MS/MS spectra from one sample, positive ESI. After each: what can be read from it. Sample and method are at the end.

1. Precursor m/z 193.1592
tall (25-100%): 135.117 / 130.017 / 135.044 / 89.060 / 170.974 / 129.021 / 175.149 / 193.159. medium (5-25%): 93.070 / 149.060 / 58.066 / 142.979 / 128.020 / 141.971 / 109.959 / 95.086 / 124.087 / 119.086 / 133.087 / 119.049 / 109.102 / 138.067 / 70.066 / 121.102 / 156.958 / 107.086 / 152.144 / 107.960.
Mass differences fit H2O to 175.149. Low-mass fragments fit 152.144 C10H18N+, 135.117 C10H15+, 124.087 C6H10N3+, 121.102 C9H13+, 119.086 C9H11+, 109.102 C8H13+, 107.086 C8H11+, 95.086 C7H11+, 93.070 C7H9+. No formula scored well. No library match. tR 4.1 min.

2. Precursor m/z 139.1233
tall (25-100%): 139.123 [C8H15N2+ precursor] / 74.097 [C4H12N+ (C4H3N lost)]. medium (5-25%): 98.096 [C6H12N+ (C2H3N lost)] / 70.065 [C4H8N+ (C4H7N lost)] / 113.964 / 56.965 / 111.968 / 116.972. short (0-5%): 121.040 / 111.092 [C6H11N2+ (C2H4 lost)] / 97.076 [C5H9N2+ (C3H6 lost)] / 95.085 [C7H11+ (CH4N2 lost)] / 72.937 / 97.065 / 124.112 / 70.942 / 96.081 [C6H10N+ (C2H5N lost)] / 72.081 [C4H10N+ (C4H5N lost)] / 81.070 [C6H9+ (C2H6N2 lost)] / 116.966 / 131.975 / 56.943 / 83.049 / 100.024 / 125.107 [C7H13N2+ (CH2 lost)] / 112.967 / 69.070 [C5H9+ (C3H6N2 lost)] / 88.952.
Best ion formula, uncertain: C8H15N2+. This spectrum alone may not be enough to confirm it. tR 3.8 min.

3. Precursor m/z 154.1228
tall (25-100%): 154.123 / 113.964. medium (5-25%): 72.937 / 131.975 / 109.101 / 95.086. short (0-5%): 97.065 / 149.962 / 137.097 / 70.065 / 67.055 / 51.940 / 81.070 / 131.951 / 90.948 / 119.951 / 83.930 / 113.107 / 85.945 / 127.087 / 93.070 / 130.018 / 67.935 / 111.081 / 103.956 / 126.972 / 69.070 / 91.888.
Likely inorganic or metal-containing ion. tR 3.9 min.

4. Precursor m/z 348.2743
tall (25-100%): 295.227 [C18H31O3+ (2 H2O + NH3 lost)] / 277.216 [C18H29O2+ (H9NO3 lost)] / 113.096 [C7H13O+] / 185.118 [C10H17O3+]. medium (5-25%): 85.101 [C6H13+] / 139.112 [C9H15O+] / 296.230 / 81.070 [C6H9+] / 95.086 [C7H11+] / 121.101 [C9H13+] / 82.945 / 69.070 [C5H9+] / 165.128 [C11H17O+] / 125.096 [C8H13O+] / 189.113 [C9H17O4+] / 278.220 / 203.128 [C10H19O4+] / 99.081 [C6H11O+] / 97.101 [C7H13+] / 167.107 [C10H15O2+] / 147.117 [C11H15+] / 71.086 [C5H11+] / 67.055 [C5H7+] / 90.977 / 141.128 [C9H17O+] / 105.070 [C8H9+] / 83.086 [C6H11+] / 97.065 [C6H9O+].
A weak lead: FA 18:1;O3, C18H34O5, [M+NH4]+. tR 4.1 min.

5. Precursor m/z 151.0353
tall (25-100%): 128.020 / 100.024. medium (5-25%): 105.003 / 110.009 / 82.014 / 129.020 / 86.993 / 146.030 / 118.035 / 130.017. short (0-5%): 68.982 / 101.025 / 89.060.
Likely magnesium adduct ion: MgC5H7N2O2+. tR 3.8 min.

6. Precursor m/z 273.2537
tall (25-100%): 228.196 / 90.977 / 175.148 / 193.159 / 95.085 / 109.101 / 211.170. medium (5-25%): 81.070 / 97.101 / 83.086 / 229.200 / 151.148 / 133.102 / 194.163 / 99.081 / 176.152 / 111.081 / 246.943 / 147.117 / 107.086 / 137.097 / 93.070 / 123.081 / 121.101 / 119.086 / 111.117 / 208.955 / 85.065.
Mass differences fit C2H7N to 228.196. Low-mass fragments fit 151.148 C11H19+, 111.117 C8H15+, 109.101 C8H13+, 99.081 C6H11O+, 97.101 C7H13+, 95.085 C7H11+, 85.065 C5H9O+, 83.086 C6H11+, 81.070 C6H9+. No formula scored well. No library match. tR 4.1 min.

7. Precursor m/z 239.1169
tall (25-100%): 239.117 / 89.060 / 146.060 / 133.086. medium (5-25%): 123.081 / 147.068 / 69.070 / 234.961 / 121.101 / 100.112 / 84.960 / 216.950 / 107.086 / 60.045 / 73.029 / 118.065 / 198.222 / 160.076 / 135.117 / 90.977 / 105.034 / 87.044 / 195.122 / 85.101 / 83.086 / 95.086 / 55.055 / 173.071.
Best ion formula, uncertain: C15H15N2O+. This spectrum alone may not be enough to confirm it. tR 4.1 min.

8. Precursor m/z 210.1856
tall (25-100%): 210.186 [C13H24NO+ precursor] / 80.948 / 146.030. medium (5-25%): 95.086 [C7H11+] / 167.155 / 81.070 [C6H9+] / 151.112 [C10H15O+ (C3H9N lost)] / 83.086 [C6H11+] / 109.101 [C8H13+] / 133.101 [C10H13+ (C3H11NO lost)] / 56.050 [C3H6N+] / 70.065 [C4H8N+] / 90.977 / 151.039 / 123.081 [C8H11O+ (C5H13N lost)] / 119.086 / 153.091 / 111.081 [C7H11O+ (C6H13N lost)] / 57.070 [C4H9+] / 69.070 [C5H9+] / 193.159 [C13H21O+ (NH3 lost)] / 128.019 / 97.101 [C7H13+] / 109.065 [C7H9O+] / 93.070 [C7H9+] / 139.123 / 67.055 [C5H7+] / 164.041.
Composition C13H24NO+; not identified further. This scan alone may not settle the call. tR 3.9 min.

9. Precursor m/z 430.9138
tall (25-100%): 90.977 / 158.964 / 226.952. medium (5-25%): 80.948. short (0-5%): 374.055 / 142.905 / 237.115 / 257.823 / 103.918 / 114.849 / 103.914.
Likely salt cluster ion: C6H6O12Na7+. tR 4.0 min.

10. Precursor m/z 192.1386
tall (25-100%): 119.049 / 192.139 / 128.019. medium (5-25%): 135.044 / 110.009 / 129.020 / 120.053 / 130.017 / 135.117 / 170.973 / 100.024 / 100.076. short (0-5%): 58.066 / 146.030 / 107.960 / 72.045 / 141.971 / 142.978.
Composition C12H18NO+; not identified further. tR 4.0 min.

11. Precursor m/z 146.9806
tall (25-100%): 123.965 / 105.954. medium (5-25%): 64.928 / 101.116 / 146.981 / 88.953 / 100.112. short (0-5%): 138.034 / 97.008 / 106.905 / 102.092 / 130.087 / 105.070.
Likely inorganic or metal-containing ion. tR 3.9 min.

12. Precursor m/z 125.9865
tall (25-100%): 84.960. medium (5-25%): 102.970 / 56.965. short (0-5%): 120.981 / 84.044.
Likely calcium adduct ion: CaC3H4NO2+. tR 4.1 min.

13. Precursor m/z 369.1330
tall (25-100%): 177.055 [C10H9O3+ feruloyl acylium] / 145.029 [C9H5O2+]. medium (5-25%): 285.111 / 178.059 / 161.060 [C10H9O2+] / 90.977 / 253.085 [C16H13O3+] / 151.076 [C9H11O2+ from *C=Cc1ccc(O)c(OC)c1]. short (0-5%): 175.076 [C11H11O2+] / 201.131 / 286.114 / 235.202 / 80.948 / 285.099 / 349.076 / 61.084 / 88.009 / 53.080.
[M+H]+ of C21H20O6, probably curcumin, COc1cc(C=CC(=O)CC(=O)C=Cc2ccc(O)c(OC)c2)ccc1O. tR 3.9 min.
Candidates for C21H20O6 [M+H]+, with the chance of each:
  curcumin, COc1cc(C=CC(=O)CC(=O)C=Cc2ccc(O)c(OC)c2)ccc1O, p=83%
  something else, p=17%

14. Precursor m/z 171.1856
tall (25-100%): 142.147 / 100.112 [C6H14N+ (C4H9N lost)]. medium (5-25%): 171.186 [C10H23N2+ precursor] / 113.107 [C6H13N2+ (C4H10 lost)] / 72.081 [C4H10N+ (C6H13N lost)] / 89.071 / 88.953 / 148.977 / 150.014 / 143.150 / 72.045 / 86.097 [C5H12N+ (C5H11N lost)] / 130.967 / 111.081 / 101.115 / 122.019 / 128.144 [C8H18N+ (C2H5N lost)]. short (0-5%): 83.086 [C6H11+ (C4H12N2 lost)] / 141.139 [C8H17N2+ (C2H6 lost)] / 125.096 / 132.004 / 148.028.
Likely formula C10H22N2 ([M+H]+, ion C10H23N2+). tR 3.8 min.
Candidates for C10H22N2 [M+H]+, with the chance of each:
  N,N,N',N'-tetraethylethene-1,2-diamine, CCN(C=CN(CC)CC)CC, p=15%
  something else, p=85%

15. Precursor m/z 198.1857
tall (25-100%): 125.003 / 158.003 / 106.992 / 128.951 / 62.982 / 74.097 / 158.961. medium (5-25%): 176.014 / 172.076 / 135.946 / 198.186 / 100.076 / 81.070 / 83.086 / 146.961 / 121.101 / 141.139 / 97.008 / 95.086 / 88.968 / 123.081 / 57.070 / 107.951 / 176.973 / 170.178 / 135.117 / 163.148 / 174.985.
Composition C12H24NO+; not identified further. This scan alone may not settle the call. Some main peaks are unassigned, so the spectrum may be mixed. tR 3.8 min.

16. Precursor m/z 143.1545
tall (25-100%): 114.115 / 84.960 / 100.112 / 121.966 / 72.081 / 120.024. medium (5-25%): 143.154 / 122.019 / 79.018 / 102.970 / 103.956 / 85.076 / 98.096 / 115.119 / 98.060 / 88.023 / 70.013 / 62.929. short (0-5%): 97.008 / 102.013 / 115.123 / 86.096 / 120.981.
Likely formula C8H18N2 ([M+H]+, ion C8H19N2+). tR 3.8 min.

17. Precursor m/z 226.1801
tall (25-100%): 90.977 / 226.180 [C13H24NO2+ precursor] / 180.175 [C12H22N+ (CH2O2 lost)] / 209.154 [C13H21O2+ (NH3 lost)]. medium (5-25%): 163.148 [C12H19+ (CH5NO2 lost)] / 81.070 [C6H9+] / 83.086 [C6H11+] / 95.086 [C7H11+] / 107.086 [C8H11+] / 121.101 [C9H13+] / 97.101 [C7H13+] / 208.170 [C13H22NO+ (H2O lost)] / 158.964 / 69.070 [C5H9+] / 57.070 [C4H9+] / 55.055 [C4H7+] / 93.070 [C7H9+] / 181.178 / 67.055 [C5H7+] / 181.159 [C12H21O+ (CH3NO lost)] / 173.133 [C13H17+ (2 H2O + NH3 lost)] / 198.186 [C12H24NO+ (CO lost)] / 111.081 [C7H11O+] / 109.101 [C8H13+]. short (0-5%): 97.065 [C6H9O+] / 71.086 [C5H11+] / 123.080 [C8H11O+] / 114.091 [C6H12NO+].
Best ion formula, uncertain: C13H24NO2+. tR 3.8 min.

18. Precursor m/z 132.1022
tall (25-100%): 86.097 [C5H12N+ (CH2O2 lost)] / 72.081 [C4H10N+ (C2H4O2 lost)]. medium (5-25%): 88.004 / 122.019 / 115.123 / 89.002 / 88.023 / 99.003 / 88.076 [C4H10NO+ (C2H4O lost)] / 97.010 / 115.964 / 69.070 [C5H9+ (CH5NO2 lost)] / 132.102 [C6H14NO2+ precursor]. short (0-5%): 88.021 / 105.070 / 114.092 / 79.018 / 87.100 / 56.965.
Tentatively Leucine, CC(C)CC(N)C(=O)O or a related isomer (C6H13NO2, [M+H]+). Likely class: Carboxylic acids and derivatives. tR 4.0 min.
Candidates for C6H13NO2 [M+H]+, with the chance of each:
  Leucine, CC(C)CC(N)C(=O)O, p=64%
  Isoleucine, CCC(C)C(N)C(=O)O, p=8%
  something else, p=28%

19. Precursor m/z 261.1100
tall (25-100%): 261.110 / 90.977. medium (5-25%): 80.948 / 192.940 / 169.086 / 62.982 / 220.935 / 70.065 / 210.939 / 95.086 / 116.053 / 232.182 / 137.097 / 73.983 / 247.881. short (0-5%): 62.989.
Likely inorganic or metal-containing ion. tR 3.9 min.

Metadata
Sample metadata: blank or medium control
